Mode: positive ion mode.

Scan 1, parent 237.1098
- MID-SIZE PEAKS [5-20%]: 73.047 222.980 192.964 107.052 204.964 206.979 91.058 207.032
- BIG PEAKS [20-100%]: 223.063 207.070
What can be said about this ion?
Likely siloxane background ion. (p = 0.95) The spectrum may be mixed. Retention 6.1 min. Collision energy 32.

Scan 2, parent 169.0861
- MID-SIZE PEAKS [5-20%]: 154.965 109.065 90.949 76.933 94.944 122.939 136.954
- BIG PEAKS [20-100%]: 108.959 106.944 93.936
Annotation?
Best ion formula, uncertain: C9H13O3+. A better scan would help confirm this. Much of the strong signal is not assigned to this ion. The spectrum may be mixed. Retention 6.2 min. Collision energy 32.

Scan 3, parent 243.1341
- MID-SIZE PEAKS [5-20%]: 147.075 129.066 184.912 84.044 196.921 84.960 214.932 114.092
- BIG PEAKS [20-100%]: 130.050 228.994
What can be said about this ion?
C11H19N2O4+; most likely C11H18N2O4 as [M+H]+. No structure assigned. (p = 0.85) The spectrum may be mixed. Retention 6.2 min. Collision energy 32.
Peaks:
- m/z 84.044 C4H6NO+
- m/z 114.092 C6H12NO+
- m/z 129.066 C5H9N2O2+
- m/z 130.050 C5H8NO3+

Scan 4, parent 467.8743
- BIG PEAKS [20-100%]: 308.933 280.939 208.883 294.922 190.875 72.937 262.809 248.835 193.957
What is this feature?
Likely inorganic or metal-containing ion. (p = 0.80). Retention 6.2 min. Collision energy 32.

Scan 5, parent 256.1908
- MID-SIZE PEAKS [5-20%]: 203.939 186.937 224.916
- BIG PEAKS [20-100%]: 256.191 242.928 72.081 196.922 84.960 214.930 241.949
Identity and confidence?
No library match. Formula: undetermined. Fragments with one fitting formula: 72.081 C4H10N+. The spectrum may be mixed. Retention 6.1 min. Collision energy 32.

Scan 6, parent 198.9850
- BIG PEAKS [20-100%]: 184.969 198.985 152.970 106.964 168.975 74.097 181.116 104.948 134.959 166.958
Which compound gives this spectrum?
Likely inorganic or metal-containing ion. (p = 0.80) The spectrum may be mixed. Retention 6.2 min. Collision energy 32.

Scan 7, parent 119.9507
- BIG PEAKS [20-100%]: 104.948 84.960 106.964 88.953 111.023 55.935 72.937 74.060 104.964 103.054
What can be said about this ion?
Likely inorganic or metal-containing ion. (p = 0.80) The spectrum may be mixed. Retention 6.2 min. Collision energy 32.

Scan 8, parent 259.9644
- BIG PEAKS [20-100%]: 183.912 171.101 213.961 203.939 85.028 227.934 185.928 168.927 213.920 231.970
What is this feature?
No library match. Formula: undetermined. Precursor loses CO to 231.970. The spectrum may be mixed. Retention 6.2 min. Collision energy 32.

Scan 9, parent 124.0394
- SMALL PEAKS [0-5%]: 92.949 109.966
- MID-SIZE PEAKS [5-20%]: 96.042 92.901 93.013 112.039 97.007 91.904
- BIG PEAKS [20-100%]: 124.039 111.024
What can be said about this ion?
Best ion formula, uncertain: C6H6NO2+. The call may need more than this one scan. The spectrum may be mixed. Retention 6.2 min. Collision energy 32.

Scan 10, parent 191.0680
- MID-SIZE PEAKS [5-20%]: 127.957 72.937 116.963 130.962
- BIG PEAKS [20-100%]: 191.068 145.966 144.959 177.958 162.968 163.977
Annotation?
Likely inorganic or metal-containing ion. (p = 0.80). Retention 6.2 min. Collision energy 32.

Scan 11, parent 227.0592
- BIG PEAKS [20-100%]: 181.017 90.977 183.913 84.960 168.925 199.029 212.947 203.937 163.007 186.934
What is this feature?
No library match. Formula: undetermined. Precursor loses C2H4 to 199.029, C2H6O to 181.017. The spectrum may be mixed. Retention 6.1 min. Collision energy 32.

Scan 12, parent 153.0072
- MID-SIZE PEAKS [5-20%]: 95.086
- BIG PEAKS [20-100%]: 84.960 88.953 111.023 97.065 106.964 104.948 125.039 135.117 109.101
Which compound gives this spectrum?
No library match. Formula: undetermined. The spectrum may be mixed. Retention 6.2 min. Collision energy 32.

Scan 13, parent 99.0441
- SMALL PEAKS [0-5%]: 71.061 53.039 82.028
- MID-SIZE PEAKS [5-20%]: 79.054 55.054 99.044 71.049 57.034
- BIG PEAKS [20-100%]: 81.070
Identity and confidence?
C5H7O2+; most likely C5H6O2 as [M+H]+. No structure assigned. The spectrum may be mixed. Retention 6.2 min. Collision energy 32.

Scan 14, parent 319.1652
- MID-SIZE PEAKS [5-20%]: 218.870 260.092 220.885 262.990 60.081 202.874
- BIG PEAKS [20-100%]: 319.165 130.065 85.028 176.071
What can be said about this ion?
Tentatively C[N+](C)(C)CC(CC(=O)[O-])OC(=O)Cc1c[nH]c2ccccc12 (C17H22N2O4, [M+H]+). (p = 0.62). Retention 6.1 min. Collision energy 32.
Peaks:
- m/z 60.081 C3H10N+
- m/z 85.028 C4H5O2+
- m/z 130.065 C9H8N+
- m/z 176.071 C10H10NO2+
- m/z 260.092 C14H14NO4+
- m/z 319.165 C17H23N2O4+ (precursor)
Chance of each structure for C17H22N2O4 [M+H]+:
- C[N+](C)(C)CC(CC(=O)[O-])OC(=O)Cc1c[nH]c2ccccc12, p=0.62
- not listed, p=0.38

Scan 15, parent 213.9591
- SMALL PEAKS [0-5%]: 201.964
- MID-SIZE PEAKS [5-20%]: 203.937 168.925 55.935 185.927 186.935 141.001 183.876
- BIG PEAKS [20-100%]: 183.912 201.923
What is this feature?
Likely inorganic or metal-containing ion. (p = 0.80). Retention 6.2 min. Collision energy 32.

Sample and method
Organism or sample type: Homo sapiens
Mass spectrometer: Thermo Q Exactive HF-X Orbitrap
Run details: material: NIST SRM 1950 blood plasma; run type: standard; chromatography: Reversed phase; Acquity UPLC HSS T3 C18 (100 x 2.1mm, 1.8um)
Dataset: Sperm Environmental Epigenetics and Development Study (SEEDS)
